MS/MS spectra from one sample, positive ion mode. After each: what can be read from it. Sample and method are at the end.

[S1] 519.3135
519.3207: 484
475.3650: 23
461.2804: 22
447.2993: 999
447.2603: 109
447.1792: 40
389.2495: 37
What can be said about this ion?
Ion formula probably C24H48NaO10+. Retention 12.9 min.

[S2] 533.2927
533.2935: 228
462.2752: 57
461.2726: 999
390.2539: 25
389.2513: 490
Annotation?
C24H46NaO11+; most likely C24H46O11 as [M+Na]+. No structure assigned. (p = 0.75). Retention 12.9 min.
Peak assignments: 533.2935 C24H46NaO11+ (precursor); 389.2513 C18H38NaO7+

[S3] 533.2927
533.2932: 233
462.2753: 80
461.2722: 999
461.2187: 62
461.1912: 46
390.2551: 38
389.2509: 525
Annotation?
Ion formula probably C24H46NaO11+. A better scan would help confirm this. (p = 0.73). Retention 13.0 min.
Peak assignments: 533.2932 C24H46NaO11+ (precursor); 461.2722 C21H42NaO9+ (loss of C3H4O2); 389.2509 C18H38NaO7+

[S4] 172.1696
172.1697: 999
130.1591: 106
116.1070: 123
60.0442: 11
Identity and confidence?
Likely N,N-Dibutylacetamide, CCCCN(CCCC)C(C)=O (C10H21NO, [M+H]+). (p = 0.71). Retention 13.0 min.
Chance of each structure for C10H21NO [M+H]+: N,N-Dibutylacetamide, CCCCN(CCCC)C(C)=O: 0.71; none of these: 0.29
Peak assignments: 172.1697 C10H22NO+ (precursor); 130.1591 C8H20N+ (loss of C2H2O); 116.1070 C6H14NO+ from *N(CCCC)C(C)=O; 60.0442 C2H6NO+

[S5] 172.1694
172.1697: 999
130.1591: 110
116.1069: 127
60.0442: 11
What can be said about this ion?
Likely N,N-Dibutylacetamide, CCCCN(CCCC)C(C)=O (C10H21NO, [M+H]+). (p = 0.71). Retention 13.0 min.
Chance of each structure for C10H21NO [M+H]+: N,N-Dibutylacetamide, CCCCN(CCCC)C(C)=O: 0.71; none of these: 0.29
Peak assignments: 172.1697 C10H22NO+ (precursor); 130.1591 C8H20N+ (loss of C2H2O); 116.1069 C6H14NO+ from *N(CCCC)C(C)=O; 60.0442 C2H6NO+

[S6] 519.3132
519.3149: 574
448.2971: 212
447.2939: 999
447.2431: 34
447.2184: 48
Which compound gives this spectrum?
C24H48NaO10+; most likely C24H48O10 as [M+Na]+. No structure assigned. Likely class: Carboxylic acids and derivatives. (p = 0.85). Retention 13.0 min.
Chance of each structure for C24H48O10 [M+Na]+: CC(O)COC(C)COC(C)COC(C)COC(C)COC(C)COC(C)COCCC(=O)O: 0.22; CC(O)COC(C)COC(C)COC(C)COC(C)COC(C)COC(C)COC(C)C(=O)O (in silico): 0.04; CCCCCCCOCCOCCOCCOCCOCCOCCOCCOCCC(=O)O: 0.03; CC(CO)OCC(C)OCC(C)OCC(C)OCC(C)OCC(C)OCC(C)OCCC(=O)O (in silico): 0.03; none of these: 0.68
Peak assignments: 519.3149 C24H48NaO10+ (precursor); 447.2184 C19H36NaO10+ (loss of C5H12)

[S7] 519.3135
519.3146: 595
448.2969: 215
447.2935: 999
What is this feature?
C24H48NaO10+; most likely C24H48O10 as [M+Na]+. No structure assigned. Likely class: Carboxylic acids and derivatives. (p = 0.85). Retention 13.0 min.
Chance of each structure for C24H48O10 [M+Na]+: CC(O)COC(C)COC(C)COC(C)COC(C)COC(C)COC(C)COCCC(=O)O: 0.22; CC(O)COC(C)COC(C)COC(C)COC(C)COC(C)COC(C)COC(C)C(=O)O (in silico): 0.04; CCCCCCCOCCOCCOCCOCCOCCOCCOCCOCCC(=O)O: 0.03; CC(CO)OCC(C)OCC(C)OCC(C)OCC(C)OCC(C)OCC(C)OCCC(=O)O (in silico): 0.03; none of these: 0.68

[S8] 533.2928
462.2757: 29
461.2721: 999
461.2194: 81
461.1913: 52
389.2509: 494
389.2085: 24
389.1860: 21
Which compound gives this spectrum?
C24H46NaO11+; most likely C24H46O11 as [M+Na]+. No structure assigned. (p = 0.74). Retention 13.1 min.
Peak assignments: 461.2721 C21H42NaO9+ (loss of C3H4O2); 389.2509 C18H38NaO7+

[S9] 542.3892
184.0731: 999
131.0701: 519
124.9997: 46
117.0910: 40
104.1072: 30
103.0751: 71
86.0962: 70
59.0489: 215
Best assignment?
Small ions: 131.0701 C6H11O3+, 103.0751 C5H11O2+, 86.0962 C5H12N+, 59.0489 C3H7O+. Retention 13.1 min.

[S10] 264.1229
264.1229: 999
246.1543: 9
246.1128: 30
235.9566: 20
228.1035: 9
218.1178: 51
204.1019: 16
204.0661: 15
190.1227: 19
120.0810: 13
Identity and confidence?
C14H18NO4+; most likely C14H17NO4 as [M+H]+. No structure assigned. (p = 0.84). Retention 13.1 min.
Peak assignments: 264.1229 C14H18NO4+ (precursor); 246.1128 C14H16NO3+ (loss of H2O); 218.1178 C13H16NO2+ (loss of CH2O2); 204.1019 C12H14NO2+ (loss of C2H4O2); 204.0661 C11H10NO3+ (loss of C3H8O); 190.1227 C12H16NO+ (loss of C2H2O3); 120.0810 C8H10N+

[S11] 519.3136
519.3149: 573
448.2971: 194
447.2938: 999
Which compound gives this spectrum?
C24H48NaO10+; most likely C24H48O10 as [M+Na]+. No structure assigned. Likely class: Carboxylic acids and derivatives. (p = 0.85). Retention 13.2 min.
Chance of each structure for C24H48O10 [M+Na]+: CC(O)COC(C)COC(C)COC(C)COC(C)COC(C)COC(C)COCCC(=O)O: 0.22; CC(O)COC(C)COC(C)COC(C)COC(C)COC(C)COC(C)COC(C)C(=O)O (in silico): 0.04; CCCCCCCOCCOCCOCCOCCOCCOCCOCCOCCC(=O)O: 0.03; CC(CO)OCC(C)OCC(C)OCC(C)OCC(C)OCC(C)OCC(C)OCCC(=O)O (in silico): 0.03; none of these: 0.68

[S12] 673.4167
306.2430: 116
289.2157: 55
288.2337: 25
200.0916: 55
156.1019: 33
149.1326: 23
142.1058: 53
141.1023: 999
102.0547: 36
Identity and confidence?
Formula candidates: C36H57N4O8+, score 0.20. Small ions: 141.1023 C7H13N2O+. Retention 13.2 min.

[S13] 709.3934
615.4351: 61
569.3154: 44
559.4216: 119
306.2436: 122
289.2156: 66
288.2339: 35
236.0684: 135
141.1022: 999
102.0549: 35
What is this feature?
Formula candidates: C33H61N2O12S+, score 0.25. Small ions: 141.1022 C7H13N2O+. Retention 13.3 min.

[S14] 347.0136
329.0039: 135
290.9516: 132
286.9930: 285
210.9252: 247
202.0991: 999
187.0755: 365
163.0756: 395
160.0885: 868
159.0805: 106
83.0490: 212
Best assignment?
Precursor loses H2O to 329.0039, C4H8 to 290.9516, C2H4O2 to 286.9930. Small ions: 83.0490 C5H7O+. Retention 13.4 min.

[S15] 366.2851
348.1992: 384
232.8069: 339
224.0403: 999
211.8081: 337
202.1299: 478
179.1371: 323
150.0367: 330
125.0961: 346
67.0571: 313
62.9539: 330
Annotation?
Ion formula C18H40NO6+; adduct and structure open. A better scan would help confirm this. Retention 13.5 min.

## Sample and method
Source given for the study: environmental samples
Mass spectrometer: Q Exactive
Preparation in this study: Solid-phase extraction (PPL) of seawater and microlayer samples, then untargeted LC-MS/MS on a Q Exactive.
Extract: solid-phase extraction (PPL)
Setting: seaspray mesocosm
Material: total organic matter
Project: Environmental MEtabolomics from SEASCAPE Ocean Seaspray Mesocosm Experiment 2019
